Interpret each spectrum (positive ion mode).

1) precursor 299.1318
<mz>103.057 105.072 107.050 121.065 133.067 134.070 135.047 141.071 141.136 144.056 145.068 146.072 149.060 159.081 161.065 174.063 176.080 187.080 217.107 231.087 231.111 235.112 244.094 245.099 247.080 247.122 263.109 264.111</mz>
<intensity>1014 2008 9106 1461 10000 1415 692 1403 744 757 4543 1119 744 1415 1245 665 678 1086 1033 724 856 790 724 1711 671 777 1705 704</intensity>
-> Ion formula probably C15H23O4S+. A better scan would help confirm this. Retention time: 6.0 min.
Peaks: m/z 103.057 C5H11S+ | m/z 107.050 C7H7O+ | m/z 121.065 C8H9O+ | m/z 135.047 C5H11O2S+ | m/z 145.068 C7H13OS+ | m/z 149.060 C9H9O2+ | m/z 159.081 C11H11O+ | m/z 187.080 C9H15O2S+ | m/z 245.099 C15H17OS+ loss of 3 H2O | m/z 247.080 C14H15O2S+ loss of CH8O2 | m/z 263.109 C15H19O2S+ loss of 2 H2O

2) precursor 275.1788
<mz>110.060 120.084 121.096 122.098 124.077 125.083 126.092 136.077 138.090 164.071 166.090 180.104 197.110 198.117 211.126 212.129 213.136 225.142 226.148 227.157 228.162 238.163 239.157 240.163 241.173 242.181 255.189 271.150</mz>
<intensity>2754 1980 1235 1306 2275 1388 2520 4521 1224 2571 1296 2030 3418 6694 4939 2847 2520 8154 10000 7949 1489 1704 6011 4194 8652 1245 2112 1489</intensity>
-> Probably not a sample metabolite as such: calcium adduct ion, CaC13H28N2Na+. Retention time: 6.0 min.

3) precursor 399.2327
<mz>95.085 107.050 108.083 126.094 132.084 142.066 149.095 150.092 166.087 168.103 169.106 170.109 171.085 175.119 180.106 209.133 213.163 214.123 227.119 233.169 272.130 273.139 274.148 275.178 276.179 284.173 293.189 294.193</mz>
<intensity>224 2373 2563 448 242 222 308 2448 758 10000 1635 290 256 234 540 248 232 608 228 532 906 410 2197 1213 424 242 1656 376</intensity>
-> Small ions: 150.092 C9H12NO+, 107.050 C7H7O+. No confident formula. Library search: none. Retention time: 6.1 min.

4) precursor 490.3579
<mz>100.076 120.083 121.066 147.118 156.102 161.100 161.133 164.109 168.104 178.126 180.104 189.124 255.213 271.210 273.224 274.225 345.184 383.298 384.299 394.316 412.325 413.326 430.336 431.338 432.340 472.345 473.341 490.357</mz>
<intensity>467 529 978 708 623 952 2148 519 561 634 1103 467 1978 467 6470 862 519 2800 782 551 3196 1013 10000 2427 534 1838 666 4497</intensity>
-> Ion formula probably C29H48NO5+. A better scan would help confirm this. Retention time: 6.1 min.

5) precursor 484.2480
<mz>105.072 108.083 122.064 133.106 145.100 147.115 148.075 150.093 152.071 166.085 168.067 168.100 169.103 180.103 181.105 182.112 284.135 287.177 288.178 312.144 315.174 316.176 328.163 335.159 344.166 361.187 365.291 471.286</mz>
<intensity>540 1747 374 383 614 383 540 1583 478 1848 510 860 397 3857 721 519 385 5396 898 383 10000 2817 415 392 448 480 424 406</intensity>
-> Likely formula C26H33N3O6 ([M+H]+, ion C26H34N3O6+). Retention time: 6.2 min.
Peaks: m/z 145.100 C11H13+ | m/z 148.075 C9H10NO+ | m/z 152.071 C8H10NO2+ | m/z 180.103 C10H14NO2+ | m/z 287.177 C17H23N2O2+ | m/z 315.174 C23H23O+ | m/z 344.166 C23H22NO2+

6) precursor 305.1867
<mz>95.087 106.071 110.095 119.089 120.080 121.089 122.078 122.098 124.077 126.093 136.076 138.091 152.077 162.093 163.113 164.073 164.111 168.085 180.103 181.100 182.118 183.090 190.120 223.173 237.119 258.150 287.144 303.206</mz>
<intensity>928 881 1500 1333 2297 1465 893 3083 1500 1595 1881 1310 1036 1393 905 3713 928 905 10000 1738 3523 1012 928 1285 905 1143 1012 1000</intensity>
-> Ion formula probably C17H25N2O3+. Retention time: 6.2 min.
Peaks: m/z 95.087 C7H11+ | m/z 110.095 C7H12N+ | m/z 120.080 C8H10N+ | m/z 121.089 C8H11N+• | m/z 124.077 C7H10NO+ | m/z 136.076 C8H10NO+ | m/z 138.091 C8H12NO+ | m/z 162.093 C10H12NO+ | m/z 163.113 C11H15O+ | m/z 180.103 C10H14NO2+ | m/z 182.118 C10H16NO2+ | m/z 183.090 C9H13NO3+• | m/z 258.150 C16H20NO2+ loss of CH5NO

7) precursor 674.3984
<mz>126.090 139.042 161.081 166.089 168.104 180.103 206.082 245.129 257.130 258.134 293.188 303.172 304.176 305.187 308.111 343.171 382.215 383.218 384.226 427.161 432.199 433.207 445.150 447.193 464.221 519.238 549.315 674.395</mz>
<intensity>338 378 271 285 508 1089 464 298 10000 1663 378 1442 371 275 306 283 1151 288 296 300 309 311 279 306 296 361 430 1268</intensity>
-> Ion formula probably C38H52N5O6+. Retention time: 6.2 min.
Peaks: m/z 180.103 C10H14NO2+ | m/z 206.082 C11H12NO3+ | m/z 257.130 C15H17N2O2+ | m/z 303.172 C17H23N2O3+ | m/z 549.315 C36H41N2O3+ | m/z 674.395 C38H52N5O6+ precursor

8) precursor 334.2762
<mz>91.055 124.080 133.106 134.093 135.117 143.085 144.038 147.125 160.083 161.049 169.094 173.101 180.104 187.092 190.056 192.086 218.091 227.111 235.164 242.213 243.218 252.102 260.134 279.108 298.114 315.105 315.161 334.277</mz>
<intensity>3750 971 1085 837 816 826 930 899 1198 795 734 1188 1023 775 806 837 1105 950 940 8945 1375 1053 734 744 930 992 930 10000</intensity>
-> Likely formula C21H35NO2 ([M+H]+, ion C21H36NO2+). Retention time: 6.2 min.

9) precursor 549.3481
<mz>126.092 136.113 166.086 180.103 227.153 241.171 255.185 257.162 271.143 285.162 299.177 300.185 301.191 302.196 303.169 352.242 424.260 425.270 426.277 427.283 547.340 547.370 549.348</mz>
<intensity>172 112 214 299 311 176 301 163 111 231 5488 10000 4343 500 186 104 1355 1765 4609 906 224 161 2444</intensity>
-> Likely formula C32H44N4O4 ([M+H]+, ion C32H45N4O4+). A better scan would help confirm this. Retention time: 6.2 min.
Peaks: m/z 300.185 C18H24N2O2+• | m/z 301.191 C18H25N2O2+ | m/z 424.260 C25H34N3O3+ | m/z 425.270 C27H37O4+ | m/z 549.348 C32H45N4O4+ precursor

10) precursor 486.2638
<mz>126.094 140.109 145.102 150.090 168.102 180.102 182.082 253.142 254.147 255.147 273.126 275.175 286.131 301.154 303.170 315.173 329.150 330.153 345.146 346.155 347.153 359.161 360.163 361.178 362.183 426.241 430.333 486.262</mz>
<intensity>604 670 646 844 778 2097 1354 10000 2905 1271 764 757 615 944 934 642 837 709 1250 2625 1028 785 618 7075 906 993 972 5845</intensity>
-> Ion formula probably C26H36N3O6+. A better scan would help confirm this. Retention time: 6.2 min.
Peaks: m/z 145.102 C11H13+ | m/z 168.102 C9H14NO2+ | m/z 180.102 C10H14NO2+ | m/z 182.082 C9H12NO3+ | m/z 275.175 C16H23N2O2+ | m/z 301.154 C17H21N2O3+ | m/z 303.170 C17H23N2O3+ | m/z 329.150 C18H21N2O4+ | m/z 359.161 C19H23N2O5+ | m/z 426.241 C24H32N3O4+ loss of C2H4O2

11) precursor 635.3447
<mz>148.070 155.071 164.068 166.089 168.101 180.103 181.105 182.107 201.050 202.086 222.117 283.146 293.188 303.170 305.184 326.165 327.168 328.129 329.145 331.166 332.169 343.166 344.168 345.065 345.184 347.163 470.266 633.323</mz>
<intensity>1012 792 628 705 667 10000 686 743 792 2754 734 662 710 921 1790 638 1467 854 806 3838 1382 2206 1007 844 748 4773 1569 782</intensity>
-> Ion formula probably C33H48N4NaO7+. A better scan would help confirm this. Retention time: 6.3 min.
Peaks: m/z 155.071 C8H11O3+ | m/z 180.103 C10H14NO2+ | m/z 201.050 C7H9N2O5+ | m/z 202.086 C12H12NO2+

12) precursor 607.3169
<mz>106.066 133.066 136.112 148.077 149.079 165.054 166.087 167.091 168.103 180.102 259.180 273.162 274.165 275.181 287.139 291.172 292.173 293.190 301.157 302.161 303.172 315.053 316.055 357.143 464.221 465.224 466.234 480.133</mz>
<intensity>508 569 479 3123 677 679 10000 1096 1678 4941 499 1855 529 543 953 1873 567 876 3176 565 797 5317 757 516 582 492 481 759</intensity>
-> Ion formula probably C33H43N4O7+. Retention time: 6.4 min.
Peaks: m/z 106.066 C7H8N+ | m/z 136.112 C9H14N+ | m/z 148.077 C9H10NO+ | m/z 165.054 C9H9O3+ | m/z 166.087 C9H12NO2+ | m/z 168.103 C9H14NO2+ | m/z 180.102 C10H14NO2+ | m/z 259.180 C16H23N2O+ | m/z 273.162 C16H21N2O2+ | m/z 275.181 C21H23+ | m/z 287.139 C16H19N2O3+ | m/z 293.190 C21H25O+ | m/z 466.234 C26H32N3O5+

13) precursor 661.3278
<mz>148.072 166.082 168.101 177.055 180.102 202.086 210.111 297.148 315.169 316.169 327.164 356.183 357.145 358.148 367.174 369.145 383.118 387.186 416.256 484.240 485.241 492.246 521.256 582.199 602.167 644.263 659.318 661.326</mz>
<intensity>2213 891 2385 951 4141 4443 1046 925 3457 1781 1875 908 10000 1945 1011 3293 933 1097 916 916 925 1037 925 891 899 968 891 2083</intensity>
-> Ion formula probably C34H46N4NaO8+. A better scan would help confirm this. Retention time: 6.4 min.
Peaks: m/z 166.082 C4H12N3O4+ | m/z 177.055 C10H9O3+ | m/z 180.102 C10H14NO2+ | m/z 202.086 C12H12NO2+ | m/z 210.111 C9H17NNaO3+ | m/z 327.164 C12H24N4NaO5+ | m/z 484.240 C24H35N3NaO6+ | m/z 492.246 C26H35N3NaO5+ | m/z 661.326 C34H46N4NaO8+ precursor

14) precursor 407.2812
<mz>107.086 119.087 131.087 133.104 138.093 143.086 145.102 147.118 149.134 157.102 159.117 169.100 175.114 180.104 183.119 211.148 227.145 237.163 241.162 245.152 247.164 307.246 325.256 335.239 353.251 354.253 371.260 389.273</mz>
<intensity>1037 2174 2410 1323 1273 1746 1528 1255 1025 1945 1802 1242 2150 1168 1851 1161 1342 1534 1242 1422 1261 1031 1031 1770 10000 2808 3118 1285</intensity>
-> The ion is C24H39O5+. Retention time: 6.4 min.

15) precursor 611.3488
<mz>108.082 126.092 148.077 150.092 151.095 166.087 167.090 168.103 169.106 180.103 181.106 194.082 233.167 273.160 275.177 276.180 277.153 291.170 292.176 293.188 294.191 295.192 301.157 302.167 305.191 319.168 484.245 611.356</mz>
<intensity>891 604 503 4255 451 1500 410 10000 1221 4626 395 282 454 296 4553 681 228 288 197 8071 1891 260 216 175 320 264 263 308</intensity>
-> Ion formula probably C33H47N4O7+. Likely class: Tetrapyrroles and derivatives. Retention time: 6.4 min.
Peaks: m/z 108.082 C7H10N+ | m/z 126.092 C7H12NO+ | m/z 150.092 C9H12NO+ | m/z 166.087 C9H12NO2+ | m/z 168.103 C9H14NO2+ | m/z 180.103 C10H14NO2+ | m/z 275.177 C16H23N2O2+ | m/z 293.188 C16H25N2O3+

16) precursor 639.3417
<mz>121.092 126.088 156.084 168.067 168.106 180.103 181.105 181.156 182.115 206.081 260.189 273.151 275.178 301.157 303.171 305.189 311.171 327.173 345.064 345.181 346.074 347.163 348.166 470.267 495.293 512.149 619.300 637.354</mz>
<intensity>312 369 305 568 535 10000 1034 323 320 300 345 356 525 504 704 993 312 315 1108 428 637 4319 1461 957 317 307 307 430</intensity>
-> Likely formula C34H46N4O8 ([M+H]+, ion C34H47N4O8+). Retention time: 6.5 min.
Peaks: m/z 168.067 C8H10NO3+ | m/z 180.103 C10H14NO2+ | m/z 303.171 C17H23N2O3+ | m/z 305.189 C22H25O+ | m/z 345.181 C19H25N2O4+

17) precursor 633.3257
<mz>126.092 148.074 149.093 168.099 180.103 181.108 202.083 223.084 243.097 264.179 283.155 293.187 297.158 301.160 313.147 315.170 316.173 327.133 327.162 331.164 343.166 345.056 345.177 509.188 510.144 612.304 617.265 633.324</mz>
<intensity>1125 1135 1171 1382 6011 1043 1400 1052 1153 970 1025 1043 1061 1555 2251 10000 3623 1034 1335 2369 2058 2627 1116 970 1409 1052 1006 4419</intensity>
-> Likely formula C33H46N4O7 ([M+Na]+, ion C33H46N4NaO7+). This ion alone may not settle the call. Retention time: 6.5 min.
Peaks: m/z 126.092 C7H12NO+ | m/z 149.093 C5H13N2O3+ | m/z 180.103 C10H14NO2+ | m/z 313.147 C11H22N4NaO5+ | m/z 633.324 C33H46N4NaO7+ precursor

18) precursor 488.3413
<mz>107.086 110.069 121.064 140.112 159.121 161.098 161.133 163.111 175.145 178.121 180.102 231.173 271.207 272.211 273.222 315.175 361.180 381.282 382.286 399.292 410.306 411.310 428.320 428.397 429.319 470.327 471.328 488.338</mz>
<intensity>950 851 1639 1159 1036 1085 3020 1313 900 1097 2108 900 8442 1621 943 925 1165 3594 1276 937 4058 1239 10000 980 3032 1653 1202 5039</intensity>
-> Likely formula C29H45NO5 ([M+H]+, ion C29H46NO5+). Likely class: Steroids and steroid derivatives. Retention time: 6.5 min.
Peaks: m/z 107.086 C8H11+ | m/z 161.133 C12H17+ | m/z 163.111 C11H15O+ | m/z 180.102 C10H14NO2+ | m/z 231.173 C16H23O+ | m/z 271.207 C19H27O+ | m/z 273.222 C19H29O+ | m/z 381.282 C26H37O2+ | m/z 399.292 C26H39O3+ loss of C3H7NO2 | m/z 410.306 C27H40NO2+ loss of C2H6O3 | m/z 470.327 C29H44NO4+ loss of H2O | m/z 488.338 C29H46NO5+ precursor

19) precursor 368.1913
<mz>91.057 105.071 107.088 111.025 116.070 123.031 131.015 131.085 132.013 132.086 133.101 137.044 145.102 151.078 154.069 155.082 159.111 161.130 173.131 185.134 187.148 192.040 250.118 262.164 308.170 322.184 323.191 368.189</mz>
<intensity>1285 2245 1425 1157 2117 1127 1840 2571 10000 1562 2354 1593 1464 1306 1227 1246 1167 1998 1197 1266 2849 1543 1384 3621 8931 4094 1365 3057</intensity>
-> Likely formula C19H29NO4S ([M+H]+, ion C19H30NO4S+). A better scan would help confirm this. Retention time: 6.6 min.
Peaks: m/z 91.057 C4H11S+ | m/z 105.071 C8H9+ | m/z 116.070 C5H10NO2+ | m/z 123.031 C6H5NO2+• | m/z 131.085 C10H11+ | m/z 133.101 C10H13+ | m/z 145.102 C11H13+ | m/z 151.078 C6H15O2S+ | m/z 154.069 C8H12NS+ | m/z 185.134 C14H17+ | m/z 187.148 C14H19+ | m/z 250.118 C14H18O4+• | m/z 262.164 C16H24NS+ | m/z 308.170 C17H26NO2S+ loss of C2H4O2 | m/z 322.184 C18H28NO2S+ loss of CH2O2 | m/z 323.191 C18H29NO2S+• | m/z 368.189 C19H30NO4S+ precursor

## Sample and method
Species: Homo sapiens
MS platform: maXis
Study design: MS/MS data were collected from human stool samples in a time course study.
Method: maXis instrument, MS/MS
Material: stool
Study: Human Stool Study from Human Stool
Accession: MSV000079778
